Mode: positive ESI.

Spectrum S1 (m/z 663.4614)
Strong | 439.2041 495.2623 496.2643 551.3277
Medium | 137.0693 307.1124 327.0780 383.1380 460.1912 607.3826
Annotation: Ion formula probably C42H64O4P+. A better scan would help confirm this. Much of the strong signal is not assigned to this ion. RT = 5.7 min

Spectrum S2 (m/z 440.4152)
Strong | 95.0845 [C7H11+] 283.2625 [C18H35O2+ loss of C9H19NO] 284.2666 340.3200 [C21H42NO2+ loss of C6H12O]
Medium | 102.0921 [C5H12NO+] 312.7504 341.3193 [C25H41+ loss of C2H13NO3] 367.6717 415.1569 438.7937
Annotation: C27H54NO3+; most likely C27H53NO3 as [M+H]+. No structure assigned. A better scan would help confirm this. Confidence 0.73. RT = 6.0 min.
Chance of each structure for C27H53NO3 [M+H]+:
  0.15 CCCCCCCCCCCCCCCC(=O)OCCN1C(C)(C)CC(O)CC1(C)C (in silico)
  0.85 none of these

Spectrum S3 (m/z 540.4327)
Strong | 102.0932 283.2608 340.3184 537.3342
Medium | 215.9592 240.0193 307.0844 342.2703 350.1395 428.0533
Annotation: Ion formula probably C31H58NO6+. A better scan would help confirm this. Much of the strong signal is not assigned to this ion. RT = 6.1 min

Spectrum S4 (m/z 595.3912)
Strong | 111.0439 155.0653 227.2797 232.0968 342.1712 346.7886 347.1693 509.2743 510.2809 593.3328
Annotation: Ion formula probably C33H55O9+. A better scan would help confirm this. RT = 6.2 min

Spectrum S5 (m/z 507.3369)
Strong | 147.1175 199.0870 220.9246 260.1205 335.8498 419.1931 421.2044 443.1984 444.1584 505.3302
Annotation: Ion formula probably C29H47O7+. A better scan would help confirm this. Much of the strong signal is not assigned to this ion. RT = 6.2 min

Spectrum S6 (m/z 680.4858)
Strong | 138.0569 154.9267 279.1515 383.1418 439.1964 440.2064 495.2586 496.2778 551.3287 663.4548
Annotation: Ion formula probably C42H67NO4P+. Another ion of the same compound would help confirm this. RT = 6.3 min

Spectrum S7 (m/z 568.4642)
Strong | 102.0920 [C5H12NO+] 123.1178 [C9H15+] 311.2950 [C20H39O2+] 312.2985 368.3497 [C23H46NO2+] 369.3554 370.3630 [C23H48NO2+ loss of C10H14O4]
Medium | 77.9571 394.3726 566.3779
Annotation: Ion formula probably C33H62NO6+. A better scan would help confirm this. Confidence 0.54. RT = 6.5 min.
Chance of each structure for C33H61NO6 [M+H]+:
  0.10 CCCCCCCCCCCCCCCCCC(=O)OCCN1C(C)(C)CC(OC(=O)CCC(=O)O)CC1(C)C (in silico)
  0.90 none of these

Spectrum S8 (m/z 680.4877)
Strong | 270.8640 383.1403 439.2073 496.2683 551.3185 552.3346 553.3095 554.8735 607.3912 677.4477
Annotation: Ion formula probably C42H67NO4P+. A better scan would help confirm this. RT = 7.8 min

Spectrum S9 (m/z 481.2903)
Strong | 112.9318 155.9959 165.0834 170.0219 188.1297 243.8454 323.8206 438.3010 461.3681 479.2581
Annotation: Ion formula probably C28H43NaO3P+. Another ion of the same compound would help confirm this. RT = 8.0 min

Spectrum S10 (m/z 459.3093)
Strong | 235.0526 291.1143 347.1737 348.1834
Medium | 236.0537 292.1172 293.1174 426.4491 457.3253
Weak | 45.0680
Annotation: Ion formula probably C28H44O3P+. RT = 8.1 min

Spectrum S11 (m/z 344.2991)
Strong | 328.2654 [C22H34NO+ loss of CH4] 329.2683
Medium | 105.0727 200.1362 213.0216 216.1470 300.2632 314.2455 [C21H32NO+ loss of C2H6] 315.2558 327.2834
Annotation: Ion formula probably C23H38NO+. A better scan would help confirm this. Confidence 0.73. RT = 8.4 min

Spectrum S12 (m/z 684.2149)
Strong | 167.0509 207.0311 221.0848 281.0414 [C16H9O5+] 295.0926 [C18H15O4+] 341.0124 [C13H9O11+] 342.0149 355.0666 359.0312 429.0917
Annotation: Ion formula probably C30H38NO17+. Confidence 0.56. RT = 8.5 min

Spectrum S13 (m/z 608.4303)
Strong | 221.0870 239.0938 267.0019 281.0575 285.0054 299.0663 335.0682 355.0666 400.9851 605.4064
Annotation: Reads as siloxane background ion. A better scan would help confirm this. Confidence 0.83. RT = 8.6 min

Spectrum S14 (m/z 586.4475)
Strong | 306.1255 362.1861 [C20H29NO3P+] 418.2483 [C24H37NO3P+ loss of C12H24] 474.3112 [C28H45NO3P+ loss of C8H16] 475.3148 530.3713 [C32H53NO3P+ loss of C4H8]
Medium | 250.0611 [C12H13NO3P+] 419.2477 531.3528 531.3849
Annotation: C36H61NO3P+; most likely C36H60NO3P as [M+H]+. No structure assigned. Confidence 0.79. RT = 8.6 min.
Chance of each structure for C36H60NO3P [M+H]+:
  0.11 CCCCN(CCCC)P(=O)(Oc1ccc(C(C)(C)C)cc1C(C)(C)C)Oc1ccc(C(C)(C)C)cc1C(C)(C)C (in silico)
  0.03 CC(C)(C)c1cc(C(C)(C)C)c(OP(N)(=O)Oc2c(C(C)(C)C)cc(C(C)(C)C)cc2C(C)(C)C)c(C(C)(C)C)c1 (in silico)
  0.86 none of these

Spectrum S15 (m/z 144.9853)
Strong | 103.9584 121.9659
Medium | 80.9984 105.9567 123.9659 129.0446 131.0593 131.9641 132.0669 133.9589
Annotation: Reads as inorganic or metal-containing ion. Confidence 0.80. RT = 8.9 min

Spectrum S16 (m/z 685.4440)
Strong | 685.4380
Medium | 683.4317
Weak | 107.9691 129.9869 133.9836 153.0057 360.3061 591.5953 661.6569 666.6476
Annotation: Ion formula probably C42H63NaO4P+. Another ion of the same compound would help confirm this. RT = 9.0 min

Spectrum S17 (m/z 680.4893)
Strong | 439.2032 [C26H32O4P+] 495.2626 [C30H40O4P+ loss of C12H27N] 496.2676 551.3269 [C34H48O4P+ loss of C8H19N] 607.3909 [C38H56O4P+ loss of C4H11N]
Medium | 383.1417 [C22H24O4P+] 440.2057 497.2659 552.3320 608.3879 [C37H55NO4P+ loss of C5H12]
Annotation: Likely Tris(2,4-di-tert-butylphenyl)phosphate, CC(C)(C)c1ccc(OP(=O)(Oc2ccc(C(C)(C)C)cc2C(C)(C)C)Oc2ccc(C(C)(C)C)cc2C(C)(C)C)c(C(C)(C)C)c1 (C42H63O4P, [M+NH4]+). Likely class: Organic phosphoric acids and derivatives. Confidence 0.82. RT = 9.0 min.
Chance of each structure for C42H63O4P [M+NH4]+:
  0.82 Tris(2,4-di-tert-butylphenyl)phosphate, CC(C)(C)c1ccc(OP(=O)(Oc2ccc(C(C)(C)C)cc2C(C)(C)C)Oc2ccc(C(C)(C)C)cc2C(C)(C)C)c(C(C)(C)C)c1
  0.18 none of these

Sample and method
Instrument: maXis
Preparation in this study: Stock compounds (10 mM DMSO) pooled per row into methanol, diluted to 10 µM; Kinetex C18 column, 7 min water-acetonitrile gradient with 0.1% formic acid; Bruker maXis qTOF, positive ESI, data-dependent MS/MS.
Sample: extract: methanol; run type: standard; dose: 10 µM
Title: NIH Pharmacologically Active Library
